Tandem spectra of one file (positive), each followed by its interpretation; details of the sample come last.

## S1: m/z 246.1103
dominant (>25%): 246.1101 [precursor]	173.0960 [C12H13O+ loss of H4NNaO2]	124.0870. intermediate (5-25%): 205.1344	145.1030	121.1027	121.0650 [C8H9O+ loss of C4H8NNaO2]. minor (<5%): 216.1044	215.1085	206.1400	195.1049	189.1161	187.1139	181.1238	178.1215	174.1012	167.1088	165.1148	159.1176	149.0976	148.0883	147.1181	136.0634	131.0867	111.0452	107.0864	105.0706	97.0663	95.0860	95.0499	93.0706	91.0549	84.9603	83.0497	81.0705.
Annotation: Best ion formula, uncertain: C12H17NNaO3+. Another ion of the same compound would help confirm this. Retention 3.0 min.

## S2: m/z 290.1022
dominant (>25%): 290.1018 [precursor]	262.1071 [C14H16NO4+ loss of CO]. intermediate (5-25%): 263.1105	247.0838 [C13H13NO4+•]. minor (<5%): 275.0782	273.1885	262.0685	248.0913 [C13H14NO4+ loss of C2H2O]	244.0606 [C13H10NO4+ loss of C2H6O]	232.0645	230.0850	192.1041	164.0727	150.0566	135.0818	125.0972	124.0771	121.1023	121.0656	109.0659	109.0296	107.0867	105.0708	99.0448	95.0864	91.0548	84.9606	81.0708	79.0549.
Annotation: Ion C15H16NO5+, likely [M+H]+ of C15H15NO5; structure open. Retention 3.0 min.

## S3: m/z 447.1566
dominant (>25%): 447.1559 [precursor]. intermediate (5-25%): 317.0927 [C14H18N2NaO3S+ loss of C6H10O3]	301.1186. minor (<5%): 430.1513	429.1536	415.2324	399.1396	395.1759	374.0905	373.0829 [C16H18N2NaO5S+ loss of C4H10O]	345.0952	318.1004	287.0592 [C12H15O6S+ loss of C8H13N2Na]	271.1098	263.0947 [C11H19O5S+ loss of C9H9N2NaO]	249.1518 [C12H25O3S+ loss of C8H3N2NaO3]	224.2061	173.2226	147.0441 [C9H7O2+]	145.0513	136.0632	135.1180 [C10H15+]	127.0401 [C6H7O3+]	121.0657 [C8H9O+]	107.0864 [C8H11+]	97.0290 [C5H5O2+]	95.0865 [C7H11+]	93.0707 [C7H9+]	92.0593	91.0551 [C7H7+]	85.0293 [C4H5O2+]	81.0704 [C6H9+].
Annotation: Best ion formula, uncertain: C20H28N2NaO6S+. Retention 3.0 min.

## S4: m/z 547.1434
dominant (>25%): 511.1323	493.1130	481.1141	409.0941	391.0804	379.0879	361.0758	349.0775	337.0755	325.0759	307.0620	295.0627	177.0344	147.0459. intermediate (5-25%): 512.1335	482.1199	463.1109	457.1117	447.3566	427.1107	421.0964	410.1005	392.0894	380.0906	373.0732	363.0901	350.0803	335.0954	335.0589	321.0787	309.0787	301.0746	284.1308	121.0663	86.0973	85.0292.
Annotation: Neutral losses: 3 H2O to 493.1130. By mass alone: 86.0973 C5H12N+, 85.0292 C4H5O2+. No formula scored well. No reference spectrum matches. Retention 3.0 min.

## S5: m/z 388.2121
dominant (>25%): 221.1173 [C13H17O3+ loss of C9H13NO2]	179.0703 [C10H11O3+]	138.0912 [C8H12NO+]	121.0648 [C8H9O+]. intermediate (5-25%): 366.1163	365.1249	358.1740	222.1238 [C13H18O3+•]	221.0970	219.1019 [C13H15O3+ loss of C9H15NO2]	201.0945	177.0574	173.0978	166.0514	147.0459	104.0717 [C4H10NO2+]. minor (<5%): 376.1871	364.1170	340.0914	290.1466	203.1097	202.1443	195.0792	192.8604	191.1090	175.1130	153.1890	148.0492	133.0873	122.0695	107.0507	97.0655	93.0708	86.0974	85.0291	84.0814.
Annotation: Best ion formula, uncertain: C22H30NO5+. Retention 3.1 min.

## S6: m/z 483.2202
dominant (>25%): 483.2198 [precursor]	439.2314 [C21H36NaO8+ loss of CO2]. intermediate (5-25%): 440.2334	397.2270	219.1747 [C15H23O+]	140.0697. minor (<5%): 403.4008	379.2189	340.0907	259.0999	248.2557	237.1868	235.1704 [C15H23O2+]	217.1606	215.0708 [C13H11O3+]	169.9359	163.1133	163.0410	159.1187	147.0459	135.1185	135.0820	133.0878	127.0398 [C6H7O3+]	121.0656 [C8H9O+]	111.0813 [C7H11O+]	109.1025	97.0658 [C6H9O+]	89.0602 [C4H9O2+]	85.0293 [C4H5O2+]	79.0548 [C6H7+].
Annotation: Best ion formula, uncertain: C22H36NaO10+. Retention 3.1 min.

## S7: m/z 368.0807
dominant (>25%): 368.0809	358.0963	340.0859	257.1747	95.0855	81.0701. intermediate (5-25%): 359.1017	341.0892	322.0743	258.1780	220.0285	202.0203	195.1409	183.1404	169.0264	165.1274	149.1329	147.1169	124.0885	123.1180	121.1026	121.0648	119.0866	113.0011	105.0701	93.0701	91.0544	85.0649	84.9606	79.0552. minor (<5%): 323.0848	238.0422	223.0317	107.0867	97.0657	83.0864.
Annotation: Neutral losses: CO to 340.0859, CH2O2 to 322.0743. By mass alone: 149.1329 C11H17+, 147.1169 C11H15+, 119.0866 C9H11+, 105.0701 C8H9+, 95.0855 C7H11+, 93.0701 C7H9+, 91.0544 C7H7+, 81.0701 C6H9+, 79.0552 C6H7+. No formula scored well. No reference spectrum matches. Retention 3.1 min.

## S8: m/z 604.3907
dominant (>25%): 175.1330 [C9H19O3+]	117.0911 [C6H13O2+]. intermediate (5-25%): 447.3563	426.3213 [C24H44NO5+ loss of C3H14O8]	425.3107 [C21H45O8+ loss of C6H13NO5]	422.0953	251.1856 [C12H27O5+]	233.1745 [C12H25O4+]	176.1385	118.0958	115.0768	85.0293 [C4H5O2+]. minor (<5%): 458.1165	448.3567	440.1015	427.3232	404.0829	367.2770	322.0889	309.2298	292.2239	291.2224	225.2289	193.1463	163.0412	161.8308	157.1236	140.0689	127.0401	121.0655	101.0970	99.0815	89.0608	87.0453.
Annotation: Ion C27H58NO13+, likely [M+NH4]+ of C27H54O13; structure open. Retention 3.1 min.
Structure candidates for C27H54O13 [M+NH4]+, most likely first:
0.14 CC(O)COC(C)COC(C)COC(C)COC(C)COC(C)COC(C)COC1OC(CO)C(O)C(O)C1O (in silico)
0.04 CC(CO)OCC(C)OCC(C)OCC(C)OCC(C)OCC(C)OCC(C)OC1OC(CO)C(O)C(O)C1O (in silico)
0.82 other

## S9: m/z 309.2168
dominant (>25%): 309.2167 [precursor]. intermediate (5-25%): 277.1907 [C16H25N2O2+ loss of CH4O]	260.1637 [C16H22NO2+ loss of CH7NO]. minor (<5%): 291.2068 [C17H27N2O2+ loss of H2O]	281.2218 [C16H29N2O2+ loss of CO]	278.1942	274.1781	261.1673	259.1801 [C16H23N2O+ loss of CH6O2]	249.1961 [C15H25N2O+ loss of C2H4O2]	242.1540 [C16H20NO+ loss of CH9NO2]	240.1597 [C13H22NO3+ loss of C4H7N]	233.1727	232.1697 [C15H22NO+ loss of C2H7NO2]	208.1332 [C12H18NO2+ loss of C5H11NO]	176.1068 [C11H14NO+ loss of C6H15NO2]	162.0915 [C10H12NO+ loss of C7H17NO2]	152.0948	149.1070	148.0756 [C9H10NO+ loss of C8H19NO2].
Annotation: Best ion formula, uncertain: C17H29N2O3+. This scan alone may not settle the call. Retention 3.1 min.

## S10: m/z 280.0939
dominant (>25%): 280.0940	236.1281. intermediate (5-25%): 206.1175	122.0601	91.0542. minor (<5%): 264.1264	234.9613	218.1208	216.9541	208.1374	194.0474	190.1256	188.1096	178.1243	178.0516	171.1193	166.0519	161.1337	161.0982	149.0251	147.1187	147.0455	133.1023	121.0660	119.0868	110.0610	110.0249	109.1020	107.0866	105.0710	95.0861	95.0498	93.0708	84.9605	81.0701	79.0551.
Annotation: Composition C15H15NNaO3+; not identified further. Another ion of the same compound would help confirm this. Retention 3.1 min.

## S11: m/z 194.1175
dominant (>25%): 194.1176 [precursor]	135.0440 [C8H7O2+ loss of C3H9N]. intermediate (5-25%): 178.0499	166.0500	150.0547 [C8H8NO2+ loss of C3H8]	136.0474	131.9743	113.9637	110.0601 [C6H8NO+ loss of C5H8O]. minor (<5%): 177.0550	172.9777	149.9615	149.0596	149.0472	145.0282	140.0706	139.0625	137.0598	137.0475	135.1167	133.1013	126.9722	123.0441	122.0604 [C7H8NO+ loss of C4H8O]	121.1009	109.9588	107.0856	107.0492 [C7H7O+ loss of C4H9NO]	95.0856	95.0492 [C6H7O+ loss of C5H9NO]	93.0699 [C7H9+ loss of C4H7NO2]	91.0543	89.0597	81.0701	81.0336	79.0544.
Annotation: Ion C11H16NO2+, likely [M+H]+ of C11H15NO2; structure open. Retention 3.1 min.

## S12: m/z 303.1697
dominant (>25%): 303.1697 [precursor]	165.1387 [C10H17N2+ loss of C7H6O3]. intermediate (5-25%): 200.1283 [C10H18NO3+ loss of C7H5N]. minor (<5%): 253.1469	235.1351	217.1240	201.1343	191.0733 [C14H9N+•]	166.1426	159.0936	155.1082	149.1085	147.1182	147.0438 [C9H7O2+ loss of C8H16N2O]	136.1006	135.0818	123.0816	121.0657	119.0866	107.0868	105.0706 [C8H9+ loss of C9H14N2O3]	95.0865 [C7H11+]	95.0499	93.0706 [C7H9+]	90.9775	84.9603	81.0706	79.0550.
Annotation: Ion C17H23N2O3+, likely [M+H]+ of C17H22N2O3; structure open. This scan alone may not settle the call. Retention 3.1 min.

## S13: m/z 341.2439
dominant (>25%): 341.2436 [precursor]	309.2166 [C17H29N2O3+ loss of CH4O]	292.1898 [C17H26NO3+ loss of CH7NO]. intermediate (5-25%): 310.2201	293.1936	250.1478. minor (<5%): 324.2199	309.1823	301.1194	291.2102	278.1777	255.1627	254.1783	238.1478	223.1361	211.1145	208.1358	191.1063	190.1246	188.0696	183.1161 [C14H15+ loss of C4H18N2O4]	173.0983	166.0520	163.1129	145.1026	131.0498	130.0665	125.1087	125.0987	123.1175	107.0496	105.0703	103.0549 [C8H7+]	95.0863 [C7H11+]	87.0925	81.0704.
Annotation: Best ion formula, uncertain: C18H33N2O4+. The call may need more than this one scan. Retention 3.1 min.

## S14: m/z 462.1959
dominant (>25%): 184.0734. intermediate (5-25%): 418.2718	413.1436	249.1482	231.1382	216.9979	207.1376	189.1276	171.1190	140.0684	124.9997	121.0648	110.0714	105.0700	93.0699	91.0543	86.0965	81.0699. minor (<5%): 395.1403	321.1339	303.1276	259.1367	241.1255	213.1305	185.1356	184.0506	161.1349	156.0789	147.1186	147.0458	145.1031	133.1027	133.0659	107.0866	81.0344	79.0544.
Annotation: By mass alone: 105.0700 C8H9+, 93.0699 C7H9+, 91.0543 C7H7+, 86.0965 C5H12N+, 81.0699 C6H9+. No formula scored well. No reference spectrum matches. Retention 3.1 min.

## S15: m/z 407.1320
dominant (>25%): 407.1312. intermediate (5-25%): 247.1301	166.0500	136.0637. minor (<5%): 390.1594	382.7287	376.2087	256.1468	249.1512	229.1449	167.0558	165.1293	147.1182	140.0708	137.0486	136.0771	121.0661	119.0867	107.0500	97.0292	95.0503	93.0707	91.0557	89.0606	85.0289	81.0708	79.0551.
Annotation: Best ion formula, uncertain: C20H23O9+. This scan alone may not settle the call. Retention 3.2 min.

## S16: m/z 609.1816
dominant (>25%): 431.0972 [C21H19O10+ loss of C7H14O5]	414.0899	413.0866 [C21H17O9+ loss of C7H16O6]	396.0793	395.0760	367.0808 [C20H15O7+]	339.0926 [C12H19O11+]	299.0541 [C16H11O6+]	85.0285 [C4H5O2+]. intermediate (5-25%): 432.1018	395.0292	385.0982 [C13H21O13+]	368.0847	353.0657 [C19H13O7+]	340.0957	339.0523 [C18H11O7+]	330.0743	329.0646 [C17H13O7+]	327.0499 [C17H11O7+]	325.0700 [C18H13O6+]	323.0543 [C18H11O6+]	315.0491 [C16H11O7+]	313.0693 [C17H13O6+]	311.0549 [C17H11O6+]	300.0580	287.0594 [C8H15O11+]	284.1272 [C14H20O6+•]	163.0390 [C9H7O3+]	147.0441 [C9H7O2+]	129.0561	121.0660. minor (<5%): 431.0419	369.0686 [C12H17O13+]	351.0565 [C12H15O12+]	285.1340	127.0399.
Annotation: Ion C28H33O15+, likely [M+H]+ of C28H32O15; structure open. Retention 3.2 min.

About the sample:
Organism: Zea mays with Bacillus subtilis
Mass spectrometer: Q-Exactive
Preparation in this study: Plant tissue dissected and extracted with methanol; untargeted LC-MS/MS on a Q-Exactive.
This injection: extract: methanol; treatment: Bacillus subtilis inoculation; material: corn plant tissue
Data set: Corn-Bacillus Interaction V
MassIVE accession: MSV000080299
